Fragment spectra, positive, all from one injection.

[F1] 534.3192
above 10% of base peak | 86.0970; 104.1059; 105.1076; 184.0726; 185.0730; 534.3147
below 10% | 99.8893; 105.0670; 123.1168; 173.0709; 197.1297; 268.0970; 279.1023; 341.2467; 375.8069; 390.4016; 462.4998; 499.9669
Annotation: Best ion formula, uncertain: C26H49NO8P+. Estimated probability 0.64. tR 5.5 min.
Annotated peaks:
86.0970: C5H12N+
104.1059: C5H14NO+
123.1168: C9H15+
184.0726: C5H15NO4P+
197.1297: C8H22O3P+
279.1023: C18H15O3+
534.3147: C26H49NO8P+ (precursor)

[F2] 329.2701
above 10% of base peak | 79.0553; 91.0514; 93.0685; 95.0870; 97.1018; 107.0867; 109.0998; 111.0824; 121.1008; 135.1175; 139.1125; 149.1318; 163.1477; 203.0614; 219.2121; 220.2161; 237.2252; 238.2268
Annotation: Likely formula C19H36O4 ([M+H]+, ion C19H37O4+). Likely class: Glycerolipids. Estimated probability 0.94. tR 7.4 min.
Annotated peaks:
79.0553: C6H7+
93.0685: C7H9+
95.0870: C7H11+
97.1018: C7H13+
107.0867: C8H11+
109.0998: C8H13+
121.1008: C9H13+
135.1175: C10H15+
139.1125: C9H15O+
149.1318: C11H17+
163.1477: C12H19+
219.2121: C16H27+

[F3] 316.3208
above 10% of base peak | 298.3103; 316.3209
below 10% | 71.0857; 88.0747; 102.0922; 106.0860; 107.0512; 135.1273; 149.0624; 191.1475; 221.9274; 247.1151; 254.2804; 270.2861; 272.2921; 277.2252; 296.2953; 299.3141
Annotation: Likely formula C19H41NO2 ([M+H]+, ion C19H42NO2+). Estimated probability 0.73. tR 6.2 min.
Chance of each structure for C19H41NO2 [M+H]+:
0.40 2-[2-hydroxyethyl(pentadecyl)amino]ethanol, CCCCCCCCCCCCCCCN(CCO)CCO
0.60 something else
Annotated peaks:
71.0857: C5H11+
88.0747: C4H10NO+
102.0922: C5H12NO+
106.0860: C4H12NO2+
272.2921: C17H38NO+
298.3103: C19H40NO+
316.3209: C19H42NO2+ (precursor)

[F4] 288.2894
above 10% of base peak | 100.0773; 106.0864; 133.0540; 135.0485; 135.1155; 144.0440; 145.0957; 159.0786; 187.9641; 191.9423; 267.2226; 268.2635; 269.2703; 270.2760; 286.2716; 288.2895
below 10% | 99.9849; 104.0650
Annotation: Best ion formula, uncertain: C17H38NO2+. tR 5.7 min.

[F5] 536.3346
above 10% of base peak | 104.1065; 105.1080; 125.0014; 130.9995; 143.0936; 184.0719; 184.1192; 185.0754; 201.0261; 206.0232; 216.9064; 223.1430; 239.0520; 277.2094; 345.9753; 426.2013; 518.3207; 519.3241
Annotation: Tentatively the lipid PC 18:1 (C26H50NO8P, [M+H]+). tR 5.3 min.

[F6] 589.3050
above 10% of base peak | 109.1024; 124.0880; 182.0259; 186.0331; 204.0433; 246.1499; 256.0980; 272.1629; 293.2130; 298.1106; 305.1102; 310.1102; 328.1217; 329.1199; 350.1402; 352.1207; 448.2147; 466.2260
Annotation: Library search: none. No confident formula. By mass alone: 109.1024 C8H13+. tR 6.1 min.

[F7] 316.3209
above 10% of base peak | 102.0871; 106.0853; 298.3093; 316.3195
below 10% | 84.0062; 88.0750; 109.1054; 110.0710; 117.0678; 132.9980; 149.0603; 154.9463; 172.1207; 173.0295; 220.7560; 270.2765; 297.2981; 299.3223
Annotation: Best ion formula, uncertain: C19H42NO2+. tR 6.2 min.

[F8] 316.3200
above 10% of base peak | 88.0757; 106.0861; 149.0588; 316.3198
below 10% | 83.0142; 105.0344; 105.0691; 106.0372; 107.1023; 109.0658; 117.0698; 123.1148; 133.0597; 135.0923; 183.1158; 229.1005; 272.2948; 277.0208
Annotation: Best ion formula, uncertain: C19H42NO2+. This scan alone may not settle the call. tR 6.1 min.

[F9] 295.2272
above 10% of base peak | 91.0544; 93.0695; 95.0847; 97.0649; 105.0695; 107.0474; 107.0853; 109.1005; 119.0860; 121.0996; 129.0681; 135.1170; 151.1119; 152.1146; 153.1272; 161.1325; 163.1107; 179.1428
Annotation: Likely formula C18H30O3 ([M+H]+, ion C18H31O3+). Estimated probability 0.81. tR 6.8 min.
Annotated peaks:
91.0544: C7H7+
93.0695: C7H9+
95.0847: C7H11+
97.0649: C6H9O+
105.0695: C8H9+
107.0474: C7H7O+
107.0853: C8H11+
109.1005: C8H13+
119.0860: C9H11+
121.0996: C9H13+
129.0681: C10H9+
135.1170: C10H15+
151.1119: C10H15O+
153.1272: C10H17O+
161.1325: C12H17+
163.1107: C11H15O+
179.1428: C12H19O+

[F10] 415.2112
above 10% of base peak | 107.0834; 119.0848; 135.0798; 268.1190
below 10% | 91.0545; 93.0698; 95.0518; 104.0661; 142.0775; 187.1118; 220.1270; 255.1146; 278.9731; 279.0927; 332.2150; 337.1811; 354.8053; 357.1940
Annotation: Best ion formula, uncertain: C24H31O6+. This scan alone may not settle the call. Estimated probability 0.89. tR 5.8 min.
Annotated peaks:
91.0545: C7H7+
93.0698: C7H9+
119.0848: C9H11+
135.0798: C9H11O+
187.1118: C13H15O+
337.1811: C22H25O3+

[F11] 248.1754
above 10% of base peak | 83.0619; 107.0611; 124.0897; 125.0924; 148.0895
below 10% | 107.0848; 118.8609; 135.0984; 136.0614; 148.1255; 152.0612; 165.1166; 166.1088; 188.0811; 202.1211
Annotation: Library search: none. Formula candidates: C14H22N3O+, score 0.57. Top candidate: [M+H]+ of C14H21N3O. If C14H22N3O+: fragments: 202.1211 C13H16NO+, 107.0848 C8H11+, 107.0611 C6H7N2+, 83.0619 C4H7N2+. tR 9.6 min.

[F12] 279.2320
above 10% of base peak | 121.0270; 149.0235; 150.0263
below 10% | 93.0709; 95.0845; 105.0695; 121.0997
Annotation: Best ion formula, uncertain: C18H31O2+. This scan alone may not settle the call. Much of the strong signal is not assigned to this ion. tR 7.0 min.

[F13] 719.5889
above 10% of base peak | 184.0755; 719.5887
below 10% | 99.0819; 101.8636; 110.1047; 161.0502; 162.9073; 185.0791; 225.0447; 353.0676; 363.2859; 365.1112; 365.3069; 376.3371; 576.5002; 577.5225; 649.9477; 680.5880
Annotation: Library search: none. No confident formula. By mass alone: 99.0819 C6H11O+. tR 8.6 min.

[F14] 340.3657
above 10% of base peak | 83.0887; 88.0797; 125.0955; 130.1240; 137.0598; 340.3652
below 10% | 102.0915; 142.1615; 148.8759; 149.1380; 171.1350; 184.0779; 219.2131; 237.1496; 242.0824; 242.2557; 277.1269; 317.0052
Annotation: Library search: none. No confident formula. By mass alone: 130.1240 C7H16NO+. tR 9.7 min.

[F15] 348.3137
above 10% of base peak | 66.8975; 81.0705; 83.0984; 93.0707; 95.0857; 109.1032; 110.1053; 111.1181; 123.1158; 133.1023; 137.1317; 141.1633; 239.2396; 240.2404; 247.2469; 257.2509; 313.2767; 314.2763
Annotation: Best ion formula, uncertain: C19H42NO4+. Much of the strong signal is not assigned to this ion. tR 8.0 min.

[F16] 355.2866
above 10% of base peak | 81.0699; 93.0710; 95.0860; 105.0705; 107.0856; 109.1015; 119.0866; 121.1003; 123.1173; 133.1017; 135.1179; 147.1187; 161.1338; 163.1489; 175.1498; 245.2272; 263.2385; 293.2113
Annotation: Likely formula C21H38O4 ([M+H]+, ion C21H39O4+). Estimated probability 0.92. tR 7.6 min.
Annotated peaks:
81.0699: C6H9+
93.0710: C7H9+
95.0860: C7H11+
105.0705: C8H9+
107.0856: C8H11+
109.1015: C8H13+
119.0866: C9H11+
121.1003: C9H13+
123.1173: C9H15+
133.1017: C10H13+
135.1179: C10H15+
161.1338: C12H17+
163.1489: C12H19+
175.1498: C13H19+
245.2272: C18H29+
263.2385: C18H31O+
293.2113: C18H29O3+

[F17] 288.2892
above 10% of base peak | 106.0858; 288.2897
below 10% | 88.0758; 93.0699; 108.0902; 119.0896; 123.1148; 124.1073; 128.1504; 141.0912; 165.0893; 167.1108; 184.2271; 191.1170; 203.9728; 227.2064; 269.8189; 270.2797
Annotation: Best ion formula, uncertain: C17H38NO2+. Estimated probability 0.86. tR 5.4 min.
Chance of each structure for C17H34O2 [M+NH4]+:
0.28 Methyl hexadecanoate, CCCCCCCCCCCCCCCC(=O)OC
0.11 FA 17:0, CCCCCCCCCCCCCCCCC(=O)O
0.61 something else
Annotated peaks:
88.0758: C4H10NO+
93.0699: C7H9+
106.0858: C4H12NO2+
270.2797: C17H36NO+
288.2897: C17H38NO2+ (precursor)

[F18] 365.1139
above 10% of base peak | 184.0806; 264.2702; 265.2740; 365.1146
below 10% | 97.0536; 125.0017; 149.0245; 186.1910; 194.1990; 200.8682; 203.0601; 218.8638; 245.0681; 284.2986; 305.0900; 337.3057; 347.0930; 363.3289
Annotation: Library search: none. No confident formula. Precursor loses C2H4O2 to 305.0900, C6H10O5 to 203.0601. tR 9.6 min.

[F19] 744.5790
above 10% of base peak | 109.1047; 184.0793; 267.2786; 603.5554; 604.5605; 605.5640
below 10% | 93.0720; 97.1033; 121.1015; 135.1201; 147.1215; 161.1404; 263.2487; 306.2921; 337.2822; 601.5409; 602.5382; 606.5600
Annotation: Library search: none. No confident formula. Precursor loses C2H8NO4P to 603.5554. By mass alone: 121.1015 C9H13+. tR 9.5 min.

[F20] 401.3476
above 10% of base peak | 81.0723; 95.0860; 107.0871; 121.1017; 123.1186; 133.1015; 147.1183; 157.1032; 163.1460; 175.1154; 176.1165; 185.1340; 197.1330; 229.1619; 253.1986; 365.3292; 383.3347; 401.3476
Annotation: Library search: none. No confident formula. Precursor loses H2O to 383.3347. By mass alone: 133.1015 C10H13+, 121.1017 C9H13+, 107.0871 C8H11+, 95.0860 C7H11+. tR 8.9 min.

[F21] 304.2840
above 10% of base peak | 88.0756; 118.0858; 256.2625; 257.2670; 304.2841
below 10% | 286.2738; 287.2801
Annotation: Tentatively N,N-bis(2-hydroxyethyl)tridecan-1-amine oxide, CCCCCCCCCCCCC[N+]([O-])(CCO)CCO or a related isomer (C17H37NO3, [M+H]+). Estimated probability 0.63. tR 5.6 min.
Chance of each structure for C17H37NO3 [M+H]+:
0.63 N,N-bis(2-hydroxyethyl)tridecan-1-amine oxide, CCCCCCCCCCCCC[N+]([O-])(CCO)CCO
0.37 something else
Annotated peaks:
88.0756: C4H10NO+
118.0858: C5H12NO2+
256.2625: C16H34NO+
286.2738: C17H36NO2+
304.2841: C17H38NO3+ (precursor)

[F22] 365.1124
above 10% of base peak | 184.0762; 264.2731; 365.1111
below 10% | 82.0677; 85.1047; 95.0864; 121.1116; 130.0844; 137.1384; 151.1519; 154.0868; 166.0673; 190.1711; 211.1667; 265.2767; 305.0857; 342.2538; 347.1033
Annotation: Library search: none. No confident formula. Precursor loses H2O to 347.1033. By mass alone: 95.0864 C7H11+. tR 9.0 min.

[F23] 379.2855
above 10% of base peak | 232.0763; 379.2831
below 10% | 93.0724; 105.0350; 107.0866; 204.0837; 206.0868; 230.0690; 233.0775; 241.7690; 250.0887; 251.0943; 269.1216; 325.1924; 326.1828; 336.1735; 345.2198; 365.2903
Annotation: Ion formula C21H40NaO4+; adduct and structure open. This ion alone may not settle the call. tR 8.1 min.

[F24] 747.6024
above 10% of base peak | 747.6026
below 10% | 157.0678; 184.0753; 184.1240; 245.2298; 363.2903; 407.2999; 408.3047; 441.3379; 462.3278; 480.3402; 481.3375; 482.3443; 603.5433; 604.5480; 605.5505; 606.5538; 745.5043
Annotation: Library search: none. No confident formula. tR 8.6 min.

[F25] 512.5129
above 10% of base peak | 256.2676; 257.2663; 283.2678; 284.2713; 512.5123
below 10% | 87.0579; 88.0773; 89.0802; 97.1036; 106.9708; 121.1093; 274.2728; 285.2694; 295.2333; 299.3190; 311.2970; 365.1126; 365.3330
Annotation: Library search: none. No confident formula. By mass alone: 88.0773 C4H10NO+. tR 9.0 min.

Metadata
Source: Homo sapiens
Instrument: maXis
Sample: method: C18 RP-UHPLC, positive mode, maXis Impact; material: breast milk; extract: 80% ethanol
Data set: Breast Milk metabolomics - Solvent Screen - take 2
Keywords: human samples, breast milk
